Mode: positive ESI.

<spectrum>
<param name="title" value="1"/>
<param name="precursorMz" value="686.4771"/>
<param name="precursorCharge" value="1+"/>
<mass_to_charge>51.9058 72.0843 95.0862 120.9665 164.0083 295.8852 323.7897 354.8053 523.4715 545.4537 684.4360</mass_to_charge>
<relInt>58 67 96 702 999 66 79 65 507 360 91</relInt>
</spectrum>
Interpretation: Likely the lipid PE 30:0 (C35H70NO8P, [M+Na]+). Another ion of the same compound would help confirm this. Confidence 0.80. RT 86.2 min.

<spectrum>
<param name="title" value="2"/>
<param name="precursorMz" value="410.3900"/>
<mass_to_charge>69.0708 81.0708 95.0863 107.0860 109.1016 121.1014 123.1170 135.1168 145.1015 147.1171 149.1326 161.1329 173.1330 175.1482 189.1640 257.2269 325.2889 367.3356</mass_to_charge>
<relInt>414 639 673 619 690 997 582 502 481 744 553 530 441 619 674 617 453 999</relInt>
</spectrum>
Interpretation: Low-mass fragments fit 147.1171 C11H15+, 121.1014 C9H13+, 109.1016 C8H13+. RT 87.7 min.

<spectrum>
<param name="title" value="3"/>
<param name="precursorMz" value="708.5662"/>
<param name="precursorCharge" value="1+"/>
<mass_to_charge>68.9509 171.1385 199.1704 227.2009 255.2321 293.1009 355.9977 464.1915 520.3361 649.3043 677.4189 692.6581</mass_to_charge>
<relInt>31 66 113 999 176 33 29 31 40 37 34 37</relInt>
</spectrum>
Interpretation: Likely formula C38H74O10 ([M+NH4]+, ion C38H78NO10+). RT 84.1 min.

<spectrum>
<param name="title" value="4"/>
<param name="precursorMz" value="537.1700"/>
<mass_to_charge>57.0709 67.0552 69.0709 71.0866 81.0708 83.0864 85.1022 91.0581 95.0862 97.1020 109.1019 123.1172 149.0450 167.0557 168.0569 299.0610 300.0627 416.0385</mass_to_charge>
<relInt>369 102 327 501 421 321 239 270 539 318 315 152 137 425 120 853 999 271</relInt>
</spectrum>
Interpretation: Low-mass fragments fit 95.0862 C7H11+, 81.0708 C6H9+, 71.0866 C5H11+. RT 86.3 min.

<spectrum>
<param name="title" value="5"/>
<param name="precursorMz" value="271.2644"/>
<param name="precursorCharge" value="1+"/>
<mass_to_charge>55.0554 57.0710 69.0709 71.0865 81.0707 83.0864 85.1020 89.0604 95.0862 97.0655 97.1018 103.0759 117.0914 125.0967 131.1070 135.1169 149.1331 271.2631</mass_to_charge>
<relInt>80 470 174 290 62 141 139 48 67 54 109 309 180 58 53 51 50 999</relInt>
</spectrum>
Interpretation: Low-mass fragments fit 117.0914 C6H13O2+, 103.0759 C5H11O2+, 71.0865 C5H11+. RT 82.2 min.

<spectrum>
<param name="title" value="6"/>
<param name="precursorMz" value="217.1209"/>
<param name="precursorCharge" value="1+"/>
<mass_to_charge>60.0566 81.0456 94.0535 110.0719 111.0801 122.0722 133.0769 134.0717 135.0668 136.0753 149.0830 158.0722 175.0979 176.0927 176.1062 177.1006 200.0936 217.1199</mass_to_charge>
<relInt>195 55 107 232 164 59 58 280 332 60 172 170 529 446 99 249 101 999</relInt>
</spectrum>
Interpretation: Best ion formula, uncertain: C10H13N6+. Confidence 0.74. RT 87.0 min.

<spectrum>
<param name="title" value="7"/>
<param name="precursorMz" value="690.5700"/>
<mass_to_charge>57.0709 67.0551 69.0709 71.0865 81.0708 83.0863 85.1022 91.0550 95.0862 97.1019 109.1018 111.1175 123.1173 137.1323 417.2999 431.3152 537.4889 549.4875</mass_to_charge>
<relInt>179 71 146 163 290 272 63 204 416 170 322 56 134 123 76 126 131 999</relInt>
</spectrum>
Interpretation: Likely formula C42H72O6 ([M+NH4]+, ion C42H76NO6+). Class: Glycerolipids. Confidence 0.77. RT 86.6 min.
Ranked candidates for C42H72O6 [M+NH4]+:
CCCCCCCCCCCCCCCC(=O)OCC(COC(=O)Cc1ccccc1)OC(=O)CCCCCCCCCCCCCC (in silico), p=10%
CCCCCCCCCCCCCCCC(=O)OCC(COC(=O)c1ccccc1)OC(=O)CCCCCCCCCCCCCCC (in silico), p=3%
something else, p=87%

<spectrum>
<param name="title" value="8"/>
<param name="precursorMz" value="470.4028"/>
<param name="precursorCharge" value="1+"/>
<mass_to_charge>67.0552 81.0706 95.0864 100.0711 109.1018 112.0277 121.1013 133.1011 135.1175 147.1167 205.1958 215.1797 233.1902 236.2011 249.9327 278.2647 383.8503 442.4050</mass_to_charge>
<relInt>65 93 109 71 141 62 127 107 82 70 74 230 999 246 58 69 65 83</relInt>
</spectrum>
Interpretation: Low-mass fragments fit 121.1013 C9H13+, 109.1018 C8H13+, 95.0864 C7H11+. RT 84.9 min.

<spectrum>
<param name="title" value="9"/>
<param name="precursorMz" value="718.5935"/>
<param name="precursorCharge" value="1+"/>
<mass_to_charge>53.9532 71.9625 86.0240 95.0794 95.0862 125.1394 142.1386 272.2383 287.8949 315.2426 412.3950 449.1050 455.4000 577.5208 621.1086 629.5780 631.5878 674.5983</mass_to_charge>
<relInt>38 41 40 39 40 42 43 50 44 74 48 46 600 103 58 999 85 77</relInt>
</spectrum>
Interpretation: Ranked ion formulas (unconfirmed): C44H81NO4P+ 0.08. RT 81.7 min.

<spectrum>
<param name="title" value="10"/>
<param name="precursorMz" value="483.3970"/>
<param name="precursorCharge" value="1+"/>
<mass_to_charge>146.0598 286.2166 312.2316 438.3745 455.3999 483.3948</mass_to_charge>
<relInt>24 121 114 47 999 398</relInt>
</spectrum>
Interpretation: Ranked ion formulas (unconfirmed): C27H57NaO3P+ 0.12. RT 85.8 min.

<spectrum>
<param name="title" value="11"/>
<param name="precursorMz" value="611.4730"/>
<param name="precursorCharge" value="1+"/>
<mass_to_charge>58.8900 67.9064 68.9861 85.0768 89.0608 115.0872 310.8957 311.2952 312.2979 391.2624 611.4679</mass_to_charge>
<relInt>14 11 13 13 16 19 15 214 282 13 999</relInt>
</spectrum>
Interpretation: Low-mass fragments fit 115.0872 C5H11N2O+, 89.0608 C4H9O2+. RT 81.5 min.

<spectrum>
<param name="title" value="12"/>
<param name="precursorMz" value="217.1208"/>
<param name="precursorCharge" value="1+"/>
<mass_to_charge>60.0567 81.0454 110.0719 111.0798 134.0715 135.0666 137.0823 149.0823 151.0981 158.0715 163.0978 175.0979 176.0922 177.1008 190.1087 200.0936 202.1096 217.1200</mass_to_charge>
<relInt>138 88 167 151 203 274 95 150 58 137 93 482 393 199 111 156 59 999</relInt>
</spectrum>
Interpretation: Best ion formula, uncertain: C10H13N6+. Confidence 0.74. RT 85.3 min.

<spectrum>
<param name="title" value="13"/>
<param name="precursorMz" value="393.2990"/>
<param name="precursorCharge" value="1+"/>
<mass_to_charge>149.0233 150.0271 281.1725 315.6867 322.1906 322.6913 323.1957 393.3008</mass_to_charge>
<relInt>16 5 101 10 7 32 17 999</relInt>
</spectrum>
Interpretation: [M+Na]+ of C22H42O4; best candidate, uncertain: Di(2-ethylhexyl) adipate, CCCCC(CC)COC(=O)CCCCC(=O)OCC(CC)CCCC. RT 81.7 min.

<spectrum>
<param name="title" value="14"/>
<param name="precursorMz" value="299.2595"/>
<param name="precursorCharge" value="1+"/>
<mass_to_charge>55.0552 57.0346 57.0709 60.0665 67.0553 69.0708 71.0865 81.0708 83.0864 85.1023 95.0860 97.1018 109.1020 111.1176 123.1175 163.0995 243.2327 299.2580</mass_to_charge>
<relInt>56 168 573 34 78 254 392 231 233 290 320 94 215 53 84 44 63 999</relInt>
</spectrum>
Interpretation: Low-mass fragments fit 95.0860 C7H11+, 85.1023 C6H13+, 71.0865 C5H11+. RT 86.4 min.

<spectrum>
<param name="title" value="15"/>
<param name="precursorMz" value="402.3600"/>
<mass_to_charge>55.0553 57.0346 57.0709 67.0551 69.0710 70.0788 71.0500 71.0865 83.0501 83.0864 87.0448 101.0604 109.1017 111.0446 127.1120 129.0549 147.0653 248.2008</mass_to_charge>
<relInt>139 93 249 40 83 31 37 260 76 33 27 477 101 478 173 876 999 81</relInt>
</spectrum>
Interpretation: Likely formula C23H44O4 ([M+NH4]+, ion C23H48NO4+). Class: Fatty Acyls. Confidence 0.85. RT 81.8 min.
Ranked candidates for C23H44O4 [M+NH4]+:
6-heptadecan-9-yloxy-6-oxohexanoic acid, CCCCCCCCC(CCCCCCCC)OC(=O)CCCCC(=O)O, p=30%
something else, p=70%

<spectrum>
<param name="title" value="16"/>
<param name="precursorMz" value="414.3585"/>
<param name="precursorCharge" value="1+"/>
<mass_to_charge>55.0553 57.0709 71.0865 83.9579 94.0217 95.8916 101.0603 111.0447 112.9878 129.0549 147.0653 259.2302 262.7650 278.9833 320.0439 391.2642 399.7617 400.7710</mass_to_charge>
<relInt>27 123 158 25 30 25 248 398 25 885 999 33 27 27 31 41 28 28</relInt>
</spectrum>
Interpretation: Likely formula C24H44O4 ([M+NH4]+, ion C24H48NO4+). Confidence 0.85. RT 81.9 min.
Ranked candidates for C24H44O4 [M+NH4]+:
6-[(Z)-octadec-9-enoxy]-6-oxohexanoic acid, CCCCCCCCC=CCCCCCCCCOC(=O)CCCCC(=O)O, p=5%
6-O-cyclobutyl 1-O-tetradecyl hexanedioate, CCCCCCCCCCCCCCOC(=O)CCCCC(=O)OC1CCC1, p=5%
something else, p=90%

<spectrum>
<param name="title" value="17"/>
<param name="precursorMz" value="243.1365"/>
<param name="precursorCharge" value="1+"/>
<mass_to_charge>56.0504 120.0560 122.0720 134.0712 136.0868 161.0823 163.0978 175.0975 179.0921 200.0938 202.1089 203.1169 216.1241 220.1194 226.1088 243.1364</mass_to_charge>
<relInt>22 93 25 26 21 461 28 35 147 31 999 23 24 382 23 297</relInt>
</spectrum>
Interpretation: Ion formula C12H15N6+; adduct and structure open. Another ion of the same compound would help confirm this. RT 85.8 min.

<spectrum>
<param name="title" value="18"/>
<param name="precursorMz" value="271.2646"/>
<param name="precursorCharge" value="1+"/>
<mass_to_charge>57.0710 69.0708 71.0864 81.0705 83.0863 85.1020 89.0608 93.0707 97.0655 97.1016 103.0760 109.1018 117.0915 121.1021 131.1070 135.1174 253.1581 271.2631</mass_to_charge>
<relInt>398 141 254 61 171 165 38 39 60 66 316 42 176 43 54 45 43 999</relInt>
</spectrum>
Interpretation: Low-mass fragments fit 117.0915 C6H13O2+, 103.0760 C5H11O2+, 71.0864 C5H11+. RT 84.7 min.

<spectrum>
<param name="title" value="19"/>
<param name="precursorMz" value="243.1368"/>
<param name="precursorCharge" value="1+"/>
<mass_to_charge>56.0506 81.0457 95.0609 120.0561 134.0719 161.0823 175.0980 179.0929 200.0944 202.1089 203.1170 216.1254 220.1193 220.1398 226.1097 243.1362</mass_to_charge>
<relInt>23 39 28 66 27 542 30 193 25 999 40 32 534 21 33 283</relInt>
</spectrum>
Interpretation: Ion formula C12H15N6+; adduct and structure open. Another ion of the same compound would help confirm this. RT 83.2 min.

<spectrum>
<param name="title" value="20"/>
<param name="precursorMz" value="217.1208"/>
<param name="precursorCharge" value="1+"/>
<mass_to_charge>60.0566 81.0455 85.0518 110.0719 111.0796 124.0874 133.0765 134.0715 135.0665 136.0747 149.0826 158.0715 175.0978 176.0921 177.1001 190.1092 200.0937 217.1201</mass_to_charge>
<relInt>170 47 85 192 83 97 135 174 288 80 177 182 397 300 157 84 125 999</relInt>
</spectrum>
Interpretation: Best ion formula, uncertain: C10H13N6+. Confidence 0.74. RT 86.6 min.

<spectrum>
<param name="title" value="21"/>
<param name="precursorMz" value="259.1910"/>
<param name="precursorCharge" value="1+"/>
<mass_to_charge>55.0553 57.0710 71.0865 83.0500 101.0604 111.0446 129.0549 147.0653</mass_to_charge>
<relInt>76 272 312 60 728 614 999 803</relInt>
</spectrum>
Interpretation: [M+H]+ of C14H26O4; probably Mono(2-ethylhexyl) adipate, CCCCC(CC)COC(=O)CCCCC(=O)O or a near isomer. Class: Fatty Acyls. Confidence 0.83. RT 81.8 min.
Ranked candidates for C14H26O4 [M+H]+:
Mono(2-ethylhexyl) adipate, CCCCC(CC)COC(=O)CCCCC(=O)O, p=40%
Diisobutyl adipate, CC(C)COC(=O)CCCCC(=O)OCC(C)C, p=4%
something else, p=56%

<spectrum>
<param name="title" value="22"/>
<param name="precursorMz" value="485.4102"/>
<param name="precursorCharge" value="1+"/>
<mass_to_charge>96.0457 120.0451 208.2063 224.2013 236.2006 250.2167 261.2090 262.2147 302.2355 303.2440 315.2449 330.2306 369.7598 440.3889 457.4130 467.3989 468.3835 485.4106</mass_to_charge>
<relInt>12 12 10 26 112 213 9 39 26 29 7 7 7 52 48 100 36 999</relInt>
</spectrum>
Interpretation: Losses from the precursor: NH3 to 468.3835, CH3NO to 440.3889. RT 85.5 min.

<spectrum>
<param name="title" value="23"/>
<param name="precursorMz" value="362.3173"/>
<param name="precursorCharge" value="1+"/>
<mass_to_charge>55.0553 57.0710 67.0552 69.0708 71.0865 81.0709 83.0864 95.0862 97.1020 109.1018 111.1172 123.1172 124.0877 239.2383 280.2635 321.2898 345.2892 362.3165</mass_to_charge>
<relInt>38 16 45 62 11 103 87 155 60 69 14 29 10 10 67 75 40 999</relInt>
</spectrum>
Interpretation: Ranked ion formulas (unconfirmed): C22H40N3O+ 0.81. Top candidate: [M+H]+ of C22H39N3O. Low-mass fragments fit 95.0862 C7H11+, 83.0864 C6H11+, 81.0709 C6H9+. RT 85.5 min.

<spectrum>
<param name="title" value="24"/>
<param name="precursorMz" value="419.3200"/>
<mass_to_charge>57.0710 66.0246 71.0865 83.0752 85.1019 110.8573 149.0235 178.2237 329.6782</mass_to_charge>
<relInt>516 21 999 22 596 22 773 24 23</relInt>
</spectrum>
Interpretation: Low-mass fragments fit 85.1019 C6H13+, 71.0865 C5H11+. RT 82.7 min.

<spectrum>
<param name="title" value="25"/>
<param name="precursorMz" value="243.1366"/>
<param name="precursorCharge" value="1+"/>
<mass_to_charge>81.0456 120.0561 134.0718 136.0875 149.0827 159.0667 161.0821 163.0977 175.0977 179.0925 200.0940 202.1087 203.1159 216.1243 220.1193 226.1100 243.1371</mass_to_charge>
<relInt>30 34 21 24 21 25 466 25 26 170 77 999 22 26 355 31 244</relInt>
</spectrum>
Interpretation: Ion formula C12H15N6+; adduct and structure open. Another ion of the same compound would help confirm this. RT 84.4 min.

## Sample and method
Organism: Streptomyces coelicolor
Mass spectrometer: Diones UltiMate 3000
Preparation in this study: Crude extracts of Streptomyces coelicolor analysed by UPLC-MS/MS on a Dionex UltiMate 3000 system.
Dataset: Streptomyces data August 2019
Accession: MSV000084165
